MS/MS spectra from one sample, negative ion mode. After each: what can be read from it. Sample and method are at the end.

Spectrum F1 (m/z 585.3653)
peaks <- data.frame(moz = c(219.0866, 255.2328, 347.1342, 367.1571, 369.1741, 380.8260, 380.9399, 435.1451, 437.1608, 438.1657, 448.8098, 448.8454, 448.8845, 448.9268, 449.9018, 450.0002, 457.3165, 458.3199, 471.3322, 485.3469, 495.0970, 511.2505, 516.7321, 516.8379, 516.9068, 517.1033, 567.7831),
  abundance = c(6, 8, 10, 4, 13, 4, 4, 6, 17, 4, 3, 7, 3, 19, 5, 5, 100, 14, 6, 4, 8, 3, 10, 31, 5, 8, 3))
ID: Likely formula C31H54O10 ([M-H]-, ion C31H53O10-). A better scan would help confirm this. Estimated probability 0.91. Collision energy 35.
Peak formulas, by exact mass: 219.0866: C9H15O6-; 255.2328: C16H31O2-; 347.1342: C15H23O9-; 457.3165: C25H45O7-; 471.3322: C26H47O7-

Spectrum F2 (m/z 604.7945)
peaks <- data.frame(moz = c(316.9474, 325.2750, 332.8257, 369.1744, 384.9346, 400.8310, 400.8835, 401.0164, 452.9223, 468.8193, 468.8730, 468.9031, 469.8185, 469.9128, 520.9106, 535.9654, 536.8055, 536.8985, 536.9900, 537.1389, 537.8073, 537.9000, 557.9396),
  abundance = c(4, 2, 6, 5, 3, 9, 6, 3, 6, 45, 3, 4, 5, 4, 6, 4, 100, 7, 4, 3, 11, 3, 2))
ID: Likely inorganic or metal-containing ion. Estimated probability 0.65. Collision energy 35.

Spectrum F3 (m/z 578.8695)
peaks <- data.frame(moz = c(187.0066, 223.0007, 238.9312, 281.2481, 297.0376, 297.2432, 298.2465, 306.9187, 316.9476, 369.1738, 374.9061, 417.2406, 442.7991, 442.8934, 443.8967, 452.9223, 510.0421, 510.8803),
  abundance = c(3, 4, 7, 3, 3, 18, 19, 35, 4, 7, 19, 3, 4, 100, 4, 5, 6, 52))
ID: Likely inorganic or metal-containing ion. Estimated probability 0.80. Collision energy 35.

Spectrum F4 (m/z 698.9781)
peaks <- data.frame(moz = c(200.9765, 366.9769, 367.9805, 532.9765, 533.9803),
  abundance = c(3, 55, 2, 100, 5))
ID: Likely inorganic or metal-containing ion. Estimated probability 0.65. Collision energy 35.

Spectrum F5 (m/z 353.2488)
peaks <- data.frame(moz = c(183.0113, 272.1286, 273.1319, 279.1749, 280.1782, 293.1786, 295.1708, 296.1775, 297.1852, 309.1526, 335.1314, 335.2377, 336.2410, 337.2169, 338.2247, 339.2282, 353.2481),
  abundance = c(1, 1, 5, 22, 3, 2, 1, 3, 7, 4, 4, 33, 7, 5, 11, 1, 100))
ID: Best ion formula, uncertain: C24H33O2-. Estimated probability 0.76. Collision energy 35.
Structure candidates for C24H34O2 [M-H]-, most likely first: Cc1cc(C(C)(C)C)c(O)c(-c2c(C)c(C)cc(C(C)(C)C)c2O)c1C, p=31%; something else, p=69%
Peak formulas, by exact mass: 279.1749: C20H23O-; 297.1852: C20H25O2-; 335.2377: C24H31O-; 337.2169: C23H29O2-; 338.2247: C23H30O2-•; 353.2481: precursor

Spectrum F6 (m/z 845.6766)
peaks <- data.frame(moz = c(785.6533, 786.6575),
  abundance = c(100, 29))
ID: Tentatively the lipid SM 41:1;O2 (C46H93N2O6P, [M+HCOO]-). Estimated probability 0.65. Collision energy 35.
Peak formulas, by exact mass: 785.6533: C45H90N2O6P-

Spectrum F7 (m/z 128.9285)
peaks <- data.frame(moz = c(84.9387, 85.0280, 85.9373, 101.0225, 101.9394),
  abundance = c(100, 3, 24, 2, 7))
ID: Likely inorganic or metal-containing ion. Estimated probability 0.80. Collision energy 35.

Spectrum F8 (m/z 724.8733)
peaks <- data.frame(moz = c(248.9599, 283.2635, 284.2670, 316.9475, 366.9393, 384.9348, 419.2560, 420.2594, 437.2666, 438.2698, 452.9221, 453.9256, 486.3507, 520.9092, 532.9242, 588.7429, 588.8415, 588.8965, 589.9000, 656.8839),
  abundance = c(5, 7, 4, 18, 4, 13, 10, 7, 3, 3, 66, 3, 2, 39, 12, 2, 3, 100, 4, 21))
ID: Probably not a sample metabolite as such: salt cluster ion, C11H7O18F6Na8-. Estimated probability 0.57. Collision energy 35.

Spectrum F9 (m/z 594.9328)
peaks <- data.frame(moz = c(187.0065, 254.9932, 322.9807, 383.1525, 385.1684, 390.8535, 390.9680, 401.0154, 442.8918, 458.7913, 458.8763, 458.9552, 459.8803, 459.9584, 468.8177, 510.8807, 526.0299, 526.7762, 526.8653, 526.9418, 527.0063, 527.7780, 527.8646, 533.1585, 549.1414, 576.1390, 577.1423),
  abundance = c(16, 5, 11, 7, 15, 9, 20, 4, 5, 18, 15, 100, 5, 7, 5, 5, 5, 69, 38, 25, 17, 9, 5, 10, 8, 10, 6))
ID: Likely inorganic or metal-containing ion. Estimated probability 0.65. Collision energy 35.

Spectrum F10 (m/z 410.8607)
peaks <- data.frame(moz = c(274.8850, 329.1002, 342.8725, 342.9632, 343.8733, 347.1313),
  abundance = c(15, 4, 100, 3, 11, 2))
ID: Likely inorganic or metal-containing ion. Estimated probability 0.65. Collision energy 35.

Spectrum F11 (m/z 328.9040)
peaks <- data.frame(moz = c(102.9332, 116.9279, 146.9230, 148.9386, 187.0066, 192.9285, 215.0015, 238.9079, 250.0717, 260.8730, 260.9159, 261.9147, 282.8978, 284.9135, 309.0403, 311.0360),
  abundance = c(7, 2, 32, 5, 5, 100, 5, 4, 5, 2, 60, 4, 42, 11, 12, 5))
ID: Likely inorganic or metal-containing ion. Estimated probability 0.80. Collision energy 35.

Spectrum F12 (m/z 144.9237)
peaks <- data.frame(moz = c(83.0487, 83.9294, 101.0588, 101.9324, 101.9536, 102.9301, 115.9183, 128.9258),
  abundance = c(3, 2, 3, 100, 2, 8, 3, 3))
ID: Likely inorganic or metal-containing ion. Estimated probability 0.80. Collision energy 35.

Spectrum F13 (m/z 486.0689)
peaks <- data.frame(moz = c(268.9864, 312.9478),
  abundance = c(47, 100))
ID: Likely inorganic or metal-containing ion. A better scan would help confirm this. Estimated probability 0.78. Collision energy 35.

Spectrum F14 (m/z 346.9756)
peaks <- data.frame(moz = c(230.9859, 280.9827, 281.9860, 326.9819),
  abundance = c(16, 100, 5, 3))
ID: Likely inorganic or metal-containing ion. Estimated probability 0.80. Collision energy 35.

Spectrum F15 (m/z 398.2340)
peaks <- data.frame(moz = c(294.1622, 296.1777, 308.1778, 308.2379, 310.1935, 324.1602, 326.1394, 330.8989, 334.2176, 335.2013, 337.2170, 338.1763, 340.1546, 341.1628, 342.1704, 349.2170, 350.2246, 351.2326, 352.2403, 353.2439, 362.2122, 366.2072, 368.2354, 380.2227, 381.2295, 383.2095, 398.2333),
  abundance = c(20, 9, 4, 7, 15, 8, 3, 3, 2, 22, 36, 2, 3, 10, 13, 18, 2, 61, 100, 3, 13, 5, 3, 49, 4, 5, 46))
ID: Likely formula C24H33NO4 ([M-H]-, ion C24H32NO4-). Collision energy 35.

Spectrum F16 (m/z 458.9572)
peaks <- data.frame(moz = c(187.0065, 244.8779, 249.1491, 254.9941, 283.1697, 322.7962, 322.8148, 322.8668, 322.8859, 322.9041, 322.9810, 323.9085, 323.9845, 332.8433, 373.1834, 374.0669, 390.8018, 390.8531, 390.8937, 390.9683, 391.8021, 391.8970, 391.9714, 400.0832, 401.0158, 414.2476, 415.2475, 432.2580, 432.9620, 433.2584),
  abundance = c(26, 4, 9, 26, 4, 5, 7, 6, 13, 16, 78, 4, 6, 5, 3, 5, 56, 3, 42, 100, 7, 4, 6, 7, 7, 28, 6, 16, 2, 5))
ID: Likely inorganic or metal-containing ion. Estimated probability 0.65. Collision energy 35.
